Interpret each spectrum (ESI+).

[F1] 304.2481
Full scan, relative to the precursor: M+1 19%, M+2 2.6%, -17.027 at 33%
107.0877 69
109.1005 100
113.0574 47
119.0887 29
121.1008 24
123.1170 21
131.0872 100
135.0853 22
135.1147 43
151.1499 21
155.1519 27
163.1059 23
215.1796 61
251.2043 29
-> Best ion formula, uncertain: C16H34NO4+. Some main peaks are unassigned, so the spectrum may be mixed. Retention 0.8 min. Collision energy 20.

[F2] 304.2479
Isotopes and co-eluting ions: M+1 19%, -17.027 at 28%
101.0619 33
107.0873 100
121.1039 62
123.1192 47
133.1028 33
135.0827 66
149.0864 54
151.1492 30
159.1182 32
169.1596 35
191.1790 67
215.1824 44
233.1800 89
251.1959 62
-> Best ion formula, uncertain: C16H34NO4+. This ion alone may not settle the call. Some main peaks are unassigned, so the spectrum may be mixed. Retention 0.9 min. Collision energy 20.

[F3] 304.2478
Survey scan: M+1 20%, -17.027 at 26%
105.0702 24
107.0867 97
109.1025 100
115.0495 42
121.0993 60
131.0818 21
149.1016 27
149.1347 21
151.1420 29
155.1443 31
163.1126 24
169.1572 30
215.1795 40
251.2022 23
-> Best ion formula, uncertain: C16H34NO4+. This ion alone may not settle the call. Retention 0.8 min. Collision energy 20.

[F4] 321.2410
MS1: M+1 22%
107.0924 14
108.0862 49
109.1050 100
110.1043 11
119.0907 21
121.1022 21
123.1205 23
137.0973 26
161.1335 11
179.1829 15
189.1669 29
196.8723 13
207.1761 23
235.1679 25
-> Best ion formula, uncertain: C20H33O3+. Some main peaks are unassigned, so the spectrum may be mixed. Retention 0.9 min. Collision energy 20.

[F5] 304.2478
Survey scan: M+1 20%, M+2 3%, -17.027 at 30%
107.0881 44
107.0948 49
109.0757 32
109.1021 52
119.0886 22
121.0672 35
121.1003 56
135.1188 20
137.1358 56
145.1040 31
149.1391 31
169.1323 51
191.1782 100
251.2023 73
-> Best ion formula, uncertain: C16H34NO4+. This ion alone may not settle the call. Some main peaks are unassigned, so the spectrum may be mixed. Retention 0.9 min. Collision energy 20.

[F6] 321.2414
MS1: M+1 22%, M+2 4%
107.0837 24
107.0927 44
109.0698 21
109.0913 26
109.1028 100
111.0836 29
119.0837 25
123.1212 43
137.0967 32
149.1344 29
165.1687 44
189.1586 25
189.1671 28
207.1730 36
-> The ion is C20H33O3+. Some main peaks are unassigned, so the spectrum may be mixed. Retention 0.8 min. Collision energy 20.

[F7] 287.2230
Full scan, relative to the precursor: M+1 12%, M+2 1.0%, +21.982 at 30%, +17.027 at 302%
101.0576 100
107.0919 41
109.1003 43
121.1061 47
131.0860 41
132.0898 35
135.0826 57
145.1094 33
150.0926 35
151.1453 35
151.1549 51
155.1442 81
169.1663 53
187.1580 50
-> Unknown. Retention 0.8 min. Collision energy 20.

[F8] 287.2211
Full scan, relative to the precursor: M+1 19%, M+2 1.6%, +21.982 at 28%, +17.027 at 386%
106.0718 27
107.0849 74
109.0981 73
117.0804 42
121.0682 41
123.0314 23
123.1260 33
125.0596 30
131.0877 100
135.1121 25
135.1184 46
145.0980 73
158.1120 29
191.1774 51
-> Best ion formula, uncertain: C16H31O4+. Some main peaks are unassigned, so the spectrum may be mixed. Retention 0.8 min. Collision energy 20.

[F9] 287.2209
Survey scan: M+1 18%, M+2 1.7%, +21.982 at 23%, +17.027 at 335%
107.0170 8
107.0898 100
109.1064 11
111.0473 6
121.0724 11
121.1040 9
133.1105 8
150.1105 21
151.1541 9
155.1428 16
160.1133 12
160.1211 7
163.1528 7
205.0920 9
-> Best ion formula, uncertain: C16H31O4+. A better scan would help confirm this. Some main peaks are unassigned, so the spectrum may be mixed. Retention 0.9 min. Collision energy 20.

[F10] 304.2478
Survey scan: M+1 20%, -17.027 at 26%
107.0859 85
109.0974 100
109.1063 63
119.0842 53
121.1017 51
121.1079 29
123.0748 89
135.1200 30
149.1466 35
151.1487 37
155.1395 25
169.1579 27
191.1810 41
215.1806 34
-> Best ion formula, uncertain: C16H34NO4+. This ion alone may not settle the call. Some main peaks are unassigned, so the spectrum may be mixed. Retention 0.8 min. Collision energy 20.

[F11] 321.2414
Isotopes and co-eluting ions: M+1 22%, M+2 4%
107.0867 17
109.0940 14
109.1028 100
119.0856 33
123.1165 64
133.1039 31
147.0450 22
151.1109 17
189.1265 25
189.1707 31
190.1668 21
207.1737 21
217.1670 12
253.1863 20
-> The ion is C20H33O3+. Some main peaks are unassigned, so the spectrum may be mixed. Retention 0.9 min. Collision energy 20.

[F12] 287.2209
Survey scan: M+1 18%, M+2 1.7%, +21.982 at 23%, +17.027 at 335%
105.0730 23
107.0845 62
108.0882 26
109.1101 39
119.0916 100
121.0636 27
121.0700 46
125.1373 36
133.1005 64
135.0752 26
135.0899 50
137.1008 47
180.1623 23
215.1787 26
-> Best ion formula, uncertain: C16H31O4+. Some main peaks are unassigned, so the spectrum may be mixed. Retention 0.9 min. Collision energy 20.

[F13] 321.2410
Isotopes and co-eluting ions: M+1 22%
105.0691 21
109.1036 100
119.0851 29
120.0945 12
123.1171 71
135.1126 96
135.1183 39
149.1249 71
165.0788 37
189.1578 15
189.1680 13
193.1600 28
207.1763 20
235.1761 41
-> Best ion formula, uncertain: C20H33O3+. Some main peaks are unassigned, so the spectrum may be mixed. Retention 0.9 min. Collision energy 20.

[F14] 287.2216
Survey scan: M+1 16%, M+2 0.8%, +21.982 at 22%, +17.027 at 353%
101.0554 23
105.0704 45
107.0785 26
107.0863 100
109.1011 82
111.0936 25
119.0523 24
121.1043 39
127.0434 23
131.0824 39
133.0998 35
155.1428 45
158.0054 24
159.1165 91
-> Best ion formula, uncertain: C16H31O4+. Some main peaks are unassigned, so the spectrum may be mixed. Retention 0.9 min. Collision energy 20.

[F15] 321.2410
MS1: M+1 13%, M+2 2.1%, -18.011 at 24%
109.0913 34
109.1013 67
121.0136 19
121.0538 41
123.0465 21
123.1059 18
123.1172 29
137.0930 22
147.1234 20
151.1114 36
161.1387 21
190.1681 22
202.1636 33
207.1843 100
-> Best ion formula, uncertain: C20H33O3+. Some main peaks are unassigned, so the spectrum may be mixed. Retention 0.8 min. Collision energy 20.

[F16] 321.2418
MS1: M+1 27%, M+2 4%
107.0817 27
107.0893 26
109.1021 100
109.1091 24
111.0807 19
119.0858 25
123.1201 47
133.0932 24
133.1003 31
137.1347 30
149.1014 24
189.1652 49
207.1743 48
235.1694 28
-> The ion is C20H33O3+. Retention 0.9 min. Collision energy 20.

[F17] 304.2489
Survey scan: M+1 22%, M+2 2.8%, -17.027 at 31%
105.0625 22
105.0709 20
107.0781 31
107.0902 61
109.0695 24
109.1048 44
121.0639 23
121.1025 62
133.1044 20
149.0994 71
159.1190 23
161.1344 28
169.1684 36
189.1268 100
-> No confident match or formula. Retention 0.9 min. Collision energy 20.

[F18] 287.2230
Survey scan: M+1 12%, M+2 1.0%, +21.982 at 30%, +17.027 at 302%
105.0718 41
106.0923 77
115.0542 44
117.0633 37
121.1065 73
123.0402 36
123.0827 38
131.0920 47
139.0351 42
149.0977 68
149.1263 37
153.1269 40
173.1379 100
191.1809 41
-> No confident match or formula. Retention 0.8 min. Collision energy 20.

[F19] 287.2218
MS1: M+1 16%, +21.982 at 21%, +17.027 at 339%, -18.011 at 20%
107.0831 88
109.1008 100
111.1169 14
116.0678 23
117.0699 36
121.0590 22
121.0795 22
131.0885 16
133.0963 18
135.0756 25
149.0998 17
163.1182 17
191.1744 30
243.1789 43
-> Best ion formula, uncertain: C16H31O4+. A better scan would help confirm this. Some main peaks are unassigned, so the spectrum may be mixed. Retention 0.8 min. Collision energy 20.

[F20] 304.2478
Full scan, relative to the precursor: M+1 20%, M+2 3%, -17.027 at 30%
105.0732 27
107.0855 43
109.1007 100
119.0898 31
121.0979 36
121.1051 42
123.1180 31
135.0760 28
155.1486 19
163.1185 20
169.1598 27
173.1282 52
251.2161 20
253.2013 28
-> Best ion formula, uncertain: C16H34NO4+. This ion alone may not settle the call. Some main peaks are unassigned, so the spectrum may be mixed. Retention 0.9 min. Collision energy 20.

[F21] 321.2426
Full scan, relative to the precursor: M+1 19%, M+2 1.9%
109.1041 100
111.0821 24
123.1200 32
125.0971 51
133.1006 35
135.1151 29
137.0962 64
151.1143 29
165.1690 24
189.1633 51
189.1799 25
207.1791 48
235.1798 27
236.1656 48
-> The ion is C20H33O3+. A better scan would help confirm this. Some main peaks are unassigned, so the spectrum may be mixed. Retention 0.9 min. Collision energy 20.

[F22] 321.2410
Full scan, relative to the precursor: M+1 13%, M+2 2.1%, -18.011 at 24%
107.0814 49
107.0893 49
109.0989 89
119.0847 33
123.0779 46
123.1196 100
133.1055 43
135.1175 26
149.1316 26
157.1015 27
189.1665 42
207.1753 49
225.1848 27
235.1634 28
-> Best ion formula, uncertain: C20H33O3+. Some main peaks are unassigned, so the spectrum may be mixed. Retention 0.8 min. Collision energy 20.

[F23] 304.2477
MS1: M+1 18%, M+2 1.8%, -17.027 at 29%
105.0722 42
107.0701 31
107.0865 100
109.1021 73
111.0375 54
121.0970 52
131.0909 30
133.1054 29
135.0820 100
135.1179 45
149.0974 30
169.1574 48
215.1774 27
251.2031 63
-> Best ion formula, uncertain: C16H34NO4+. This ion alone may not settle the call. Some main peaks are unassigned, so the spectrum may be mixed. Retention 0.8 min. Collision energy 20.

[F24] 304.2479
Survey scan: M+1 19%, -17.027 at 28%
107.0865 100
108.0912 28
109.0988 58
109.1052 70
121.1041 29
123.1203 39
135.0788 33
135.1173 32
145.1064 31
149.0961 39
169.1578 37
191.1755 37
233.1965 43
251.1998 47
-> Best ion formula, uncertain: C16H34NO4+. This ion alone may not settle the call. Retention 0.9 min. Collision energy 20.

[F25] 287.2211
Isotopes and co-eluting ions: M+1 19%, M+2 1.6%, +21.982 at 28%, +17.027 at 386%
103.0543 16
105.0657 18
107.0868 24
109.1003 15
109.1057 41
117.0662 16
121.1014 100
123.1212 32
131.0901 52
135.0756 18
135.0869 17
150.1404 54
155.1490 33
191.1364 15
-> Best ion formula, uncertain: C16H31O4+. Some main peaks are unassigned, so the spectrum may be mixed. Retention 0.8 min. Collision energy 20.

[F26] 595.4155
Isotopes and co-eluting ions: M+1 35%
309.2064 100 C18H29O4+
310.2110 29
311.2054 5 C14H31O7+
-> Best ion formula, uncertain: C32H60NaO8+. Confidence 0.78. Retention 0.9 min. Collision energy 20.
Possible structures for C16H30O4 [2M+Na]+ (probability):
  2,5-bis(tert-butylperoxy)-2,5-dimethylhex-3-yne, CC(C)(C)OOC(C)(C)C#CC(C)(C)OOC(C)(C)C: 29%
  1,1,6,6-tetraethoxy-3-ethylhexa-2,4-diene, CCOC(C=CC(=CC(OCC)OCC)CC)OCC: 5%
  1,1,6,6-tetraethoxy-3,4-dimethylhexa-2,4-diene, CCOC(C=C(C)C(C)=CC(OCC)OCC)OCC: 4%
  not listed: 62%

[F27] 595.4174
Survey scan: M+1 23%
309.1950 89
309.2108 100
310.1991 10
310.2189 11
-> Best ion formula, uncertain: C32H60NaO8+. A better scan would help confirm this. Some main peaks are unassigned, so the spectrum may be mixed. Retention 0.9 min. Collision energy 20.

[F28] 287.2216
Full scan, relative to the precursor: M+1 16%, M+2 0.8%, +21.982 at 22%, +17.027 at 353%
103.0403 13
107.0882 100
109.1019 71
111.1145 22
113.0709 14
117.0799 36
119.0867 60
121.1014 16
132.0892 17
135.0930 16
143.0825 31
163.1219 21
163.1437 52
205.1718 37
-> Best ion formula, uncertain: C16H31O4+. Some main peaks are unassigned, so the spectrum may be mixed. Retention 0.9 min. Collision energy 20.

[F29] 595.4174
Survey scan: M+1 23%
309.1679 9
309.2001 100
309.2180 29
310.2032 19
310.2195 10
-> Best ion formula, uncertain: C32H60NaO8+. A better scan would help confirm this. Some main peaks are unassigned, so the spectrum may be mixed. Retention 0.9 min. Collision energy 20.

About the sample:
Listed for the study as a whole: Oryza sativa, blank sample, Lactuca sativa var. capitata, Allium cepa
Instrument: Waters Xevo G2 Q-Tof
Sample: tissue: pericarp; organism: Persea americana
Title: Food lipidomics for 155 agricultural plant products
